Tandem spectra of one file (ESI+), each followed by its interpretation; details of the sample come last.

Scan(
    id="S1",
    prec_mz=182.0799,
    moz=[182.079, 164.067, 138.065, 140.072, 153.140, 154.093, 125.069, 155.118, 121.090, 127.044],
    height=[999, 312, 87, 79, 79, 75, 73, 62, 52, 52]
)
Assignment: Neutral losses: H2O to 164.067. Ion formula C9H12NO3+; adduct and structure open. This scan alone may not settle the call. Retention time: 8.7 min.

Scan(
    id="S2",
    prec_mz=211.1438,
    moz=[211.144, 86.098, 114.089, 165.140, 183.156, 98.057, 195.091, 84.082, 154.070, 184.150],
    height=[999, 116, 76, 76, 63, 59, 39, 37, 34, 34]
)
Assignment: Ion formula C11H19N2O2+; adduct and structure open. This scan alone may not settle the call. Retention time: 8.4 min.

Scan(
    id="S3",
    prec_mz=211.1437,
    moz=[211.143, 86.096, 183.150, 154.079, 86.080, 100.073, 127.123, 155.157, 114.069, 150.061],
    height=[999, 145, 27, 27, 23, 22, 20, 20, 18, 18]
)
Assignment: Tentative composition C11H19N2O2+. (p = 0.61). Retention time: 8.9 min.

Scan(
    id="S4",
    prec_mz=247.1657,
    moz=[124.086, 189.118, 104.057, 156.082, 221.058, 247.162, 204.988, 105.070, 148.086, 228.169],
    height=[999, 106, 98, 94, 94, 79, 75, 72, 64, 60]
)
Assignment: Tentative composition C12H19N6+. This scan alone may not settle the call. (p = 0.90). Retention time: 8.9 min.

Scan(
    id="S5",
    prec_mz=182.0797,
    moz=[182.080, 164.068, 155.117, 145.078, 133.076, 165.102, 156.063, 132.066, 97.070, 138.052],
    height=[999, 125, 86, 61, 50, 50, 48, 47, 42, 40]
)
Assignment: Neutral losses: H2O to 164.068. Tentative composition C9H12NO3+. This scan alone may not settle the call. Retention time: 8.7 min.

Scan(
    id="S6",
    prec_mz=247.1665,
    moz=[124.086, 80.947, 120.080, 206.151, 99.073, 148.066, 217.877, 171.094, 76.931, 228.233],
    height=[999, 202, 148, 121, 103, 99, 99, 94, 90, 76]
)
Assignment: Tentative composition C12H19N6+. This scan alone may not settle the call. (p = 0.90). Retention time: 8.7 min.

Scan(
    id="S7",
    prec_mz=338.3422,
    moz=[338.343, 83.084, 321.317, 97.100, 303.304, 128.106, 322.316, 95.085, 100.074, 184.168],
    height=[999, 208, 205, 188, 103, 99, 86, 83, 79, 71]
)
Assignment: Neutral losses: H2O + NH3 to 303.304. Low-mass fragments fit 97.100 C7H13+, 95.085 C7H11+, 83.084 C6H11+. No formula scored well. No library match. Retention time: 7.8 min.

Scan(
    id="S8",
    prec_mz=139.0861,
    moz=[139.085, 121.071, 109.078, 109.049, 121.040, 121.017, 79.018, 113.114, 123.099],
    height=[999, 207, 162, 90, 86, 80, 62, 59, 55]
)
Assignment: Ion formula C7H11N2O+; adduct and structure open. This scan alone may not settle the call. Retention time: 9.1 min.

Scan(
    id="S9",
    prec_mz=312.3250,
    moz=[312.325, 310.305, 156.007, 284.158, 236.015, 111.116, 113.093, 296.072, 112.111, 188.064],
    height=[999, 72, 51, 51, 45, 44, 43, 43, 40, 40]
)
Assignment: Tentative composition C20H42NO+. This scan alone may not settle the call. Retention time: 8.4 min.

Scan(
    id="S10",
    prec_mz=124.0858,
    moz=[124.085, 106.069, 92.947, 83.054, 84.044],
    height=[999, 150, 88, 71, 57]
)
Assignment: Ion formula C6H10N3+; adduct and structure open. This scan alone may not settle the call. Retention time: 7.7 min.

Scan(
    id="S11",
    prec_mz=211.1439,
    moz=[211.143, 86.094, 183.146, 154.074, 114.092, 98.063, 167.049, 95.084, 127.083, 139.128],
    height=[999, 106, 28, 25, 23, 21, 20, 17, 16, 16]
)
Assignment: Neutral losses: CO to 183.146. Main product ions: 183.146 C10H19N2O+, 114.092 C6H12NO+, 95.084 C7H11+. Ion formula C11H19N2O2+; adduct and structure open. Retention time: 8.9 min.

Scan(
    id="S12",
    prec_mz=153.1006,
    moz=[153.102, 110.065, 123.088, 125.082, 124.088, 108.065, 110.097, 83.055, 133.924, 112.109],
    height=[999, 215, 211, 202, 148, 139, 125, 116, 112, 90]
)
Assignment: Neutral losses: CH2O to 123.088. Tentative composition C8H13N2O+. This scan alone may not settle the call. Retention time: 8.8 min.

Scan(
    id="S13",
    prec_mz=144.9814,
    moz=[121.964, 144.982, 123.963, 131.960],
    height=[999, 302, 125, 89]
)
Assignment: Likely inorganic or metal-containing ion. (p = 0.80). Retention time: 8.8 min.

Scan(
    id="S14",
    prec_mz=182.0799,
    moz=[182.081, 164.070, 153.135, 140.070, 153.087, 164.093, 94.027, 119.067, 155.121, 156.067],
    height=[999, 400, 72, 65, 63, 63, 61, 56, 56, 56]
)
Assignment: Ion C9H12NO3+, likely [M+H]+ of C9H11NO3; structure open. This scan alone may not settle the call. (p = 0.84). Retention time: 8.2 min.
Candidates for C9H11NO3 [M+H]+, with the chance of each: 12% CC(=O)NC1C(=O)OC2C=CCC21 | 6% 4-acetyl-3,5-dimethyl-1H-pyrrole-2-carboxylic acid, CC(=O)c1c(C)[nH]c(C(=O)O)c1C | 82% other

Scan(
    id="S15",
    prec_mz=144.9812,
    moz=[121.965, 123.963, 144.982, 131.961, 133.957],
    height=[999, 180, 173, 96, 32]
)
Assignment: Likely inorganic or metal-containing ion. (p = 0.80). Retention time: 8.8 min.

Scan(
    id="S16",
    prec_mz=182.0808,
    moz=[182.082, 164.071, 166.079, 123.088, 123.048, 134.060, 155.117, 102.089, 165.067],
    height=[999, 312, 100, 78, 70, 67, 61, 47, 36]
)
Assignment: Ion C9H12NO3+, likely [M+H]+ of C9H11NO3; structure open. Retention time: 7.6 min.

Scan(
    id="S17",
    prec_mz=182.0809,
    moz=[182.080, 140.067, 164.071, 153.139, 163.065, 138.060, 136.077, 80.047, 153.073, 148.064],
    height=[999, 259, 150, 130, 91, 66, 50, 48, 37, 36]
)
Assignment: Tentative composition C9H12NO3+. Retention time: 8.7 min.

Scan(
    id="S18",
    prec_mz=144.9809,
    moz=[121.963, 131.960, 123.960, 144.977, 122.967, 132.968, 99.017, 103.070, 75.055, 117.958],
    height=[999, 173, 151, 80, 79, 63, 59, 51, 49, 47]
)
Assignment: Likely inorganic or metal-containing ion. (p = 0.80). Retention time: 8.3 min.

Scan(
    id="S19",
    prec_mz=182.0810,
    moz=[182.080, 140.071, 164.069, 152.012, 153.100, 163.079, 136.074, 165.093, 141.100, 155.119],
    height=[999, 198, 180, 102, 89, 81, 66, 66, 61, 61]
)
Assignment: Neutral losses: H2O to 164.069, CH2O2 to 136.074. Ion C9H12NO3+, likely [M+H]+ of C9H11NO3; structure open. Retention time: 8.2 min.

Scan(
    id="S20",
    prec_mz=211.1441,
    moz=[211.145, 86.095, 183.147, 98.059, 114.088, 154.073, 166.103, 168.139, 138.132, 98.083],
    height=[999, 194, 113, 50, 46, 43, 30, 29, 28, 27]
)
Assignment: Neutral losses: CO to 183.147. Low-mass fragments fit 86.095 C5H12N+. Tentative formulas, best first: C11H19N2O2+, score 0.22. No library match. Retention time: 8.4 min.

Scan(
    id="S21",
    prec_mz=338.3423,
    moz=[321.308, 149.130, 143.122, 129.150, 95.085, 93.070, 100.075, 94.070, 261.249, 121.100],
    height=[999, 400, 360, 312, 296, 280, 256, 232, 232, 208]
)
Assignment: Tentative composition C22H44NO+. Retention time: 8.8 min.

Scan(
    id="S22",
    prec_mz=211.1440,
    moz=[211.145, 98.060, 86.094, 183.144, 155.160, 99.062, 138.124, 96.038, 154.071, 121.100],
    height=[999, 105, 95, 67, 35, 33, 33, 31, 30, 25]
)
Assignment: [M+H]+ of C11H18N2O2; a weak lead is Cyclo(proline-leucine), CC(C)CC1NC(=O)C2CCCN2C1=O or something close to it. Retention time: 8.0 min.

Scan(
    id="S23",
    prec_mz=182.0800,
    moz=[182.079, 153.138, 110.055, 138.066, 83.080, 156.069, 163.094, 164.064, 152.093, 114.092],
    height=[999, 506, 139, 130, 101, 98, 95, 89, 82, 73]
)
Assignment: Tentative composition C9H12NO3+. This scan alone may not settle the call. Retention time: 9.2 min.

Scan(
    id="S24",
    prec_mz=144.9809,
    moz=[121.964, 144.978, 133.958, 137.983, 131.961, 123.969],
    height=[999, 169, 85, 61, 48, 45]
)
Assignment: Tentative composition C2H7ClO3P+. This scan alone may not settle the call. Much of the strong signal is not assigned to this ion. Retention time: 8.2 min.

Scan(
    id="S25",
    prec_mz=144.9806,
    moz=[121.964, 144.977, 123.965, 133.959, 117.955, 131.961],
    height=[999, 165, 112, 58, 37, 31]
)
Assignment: Tentative composition C2H7ClO3P+. This scan alone may not settle the call. Much of the strong signal is not assigned to this ion. Retention time: 8.2 min.

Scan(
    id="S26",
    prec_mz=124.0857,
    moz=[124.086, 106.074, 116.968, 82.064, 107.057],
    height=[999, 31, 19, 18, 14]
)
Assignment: Neutral losses: NH3 to 107.057. Ion formula C6H10N3+; adduct and structure open. This scan alone may not settle the call. Retention time: 9.3 min.

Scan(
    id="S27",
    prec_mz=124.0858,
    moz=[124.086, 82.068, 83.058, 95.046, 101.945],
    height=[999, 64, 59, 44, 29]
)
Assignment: Tentative composition C6H10N3+. (p = 0.52). Retention time: 7.9 min.

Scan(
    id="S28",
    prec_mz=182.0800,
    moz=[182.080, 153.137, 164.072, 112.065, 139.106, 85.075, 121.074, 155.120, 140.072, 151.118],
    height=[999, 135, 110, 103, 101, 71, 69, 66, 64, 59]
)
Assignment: Ion formula C9H12NO3+; adduct and structure open. This scan alone may not settle the call. Retention time: 8.2 min.

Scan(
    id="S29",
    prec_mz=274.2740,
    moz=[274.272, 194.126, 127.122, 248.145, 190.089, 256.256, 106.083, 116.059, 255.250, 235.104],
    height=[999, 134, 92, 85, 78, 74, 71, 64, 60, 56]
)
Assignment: Ion formula C16H36NO2+; adduct and structure open. This scan alone may not settle the call. Retention time: 8.5 min.

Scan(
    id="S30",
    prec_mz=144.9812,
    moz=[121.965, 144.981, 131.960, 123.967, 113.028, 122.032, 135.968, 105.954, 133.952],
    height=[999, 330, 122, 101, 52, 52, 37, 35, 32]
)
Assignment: Tentative composition C2H7ClO3P+. This scan alone may not settle the call. Much of the strong signal is not assigned to this ion. Retention time: 8.3 min.

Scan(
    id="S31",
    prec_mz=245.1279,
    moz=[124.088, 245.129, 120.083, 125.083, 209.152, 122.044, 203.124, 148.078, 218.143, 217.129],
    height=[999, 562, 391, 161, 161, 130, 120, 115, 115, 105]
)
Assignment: Tentative composition C14H17N2O2+. This scan alone may not settle the call. Retention time: 8.5 min.

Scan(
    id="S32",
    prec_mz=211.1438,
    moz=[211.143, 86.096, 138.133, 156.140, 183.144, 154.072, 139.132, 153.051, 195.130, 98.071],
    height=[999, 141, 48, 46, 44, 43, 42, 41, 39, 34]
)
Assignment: Ion formula C11H19N2O2+; adduct and structure open. This scan alone may not settle the call. Retention time: 8.1 min.

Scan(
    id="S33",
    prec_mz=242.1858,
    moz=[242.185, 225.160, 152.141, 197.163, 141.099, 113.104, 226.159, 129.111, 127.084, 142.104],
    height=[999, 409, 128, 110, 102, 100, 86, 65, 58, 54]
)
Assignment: Neutral losses: CH3NO to 197.163. Ion C12H24N3O2+, likely [M+H]+ of C12H23N3O2; structure open. This scan alone may not settle the call. (p = 0.75). Retention time: 7.8 min.

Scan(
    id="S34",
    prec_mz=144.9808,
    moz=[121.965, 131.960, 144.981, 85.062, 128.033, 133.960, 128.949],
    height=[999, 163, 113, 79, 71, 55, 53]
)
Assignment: Reads as iron adduct ion (FeC3H7NO2+). This scan alone may not settle the call. (p = 0.93). Retention time: 8.1 min.

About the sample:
Source: Escherichia coli
MS platform: maXis 4G
Medium: tryptic soy broth
Material: culture supernatant
Extract: solid-phase extraction, methanol eluate
Project: AMG Bloom Attack
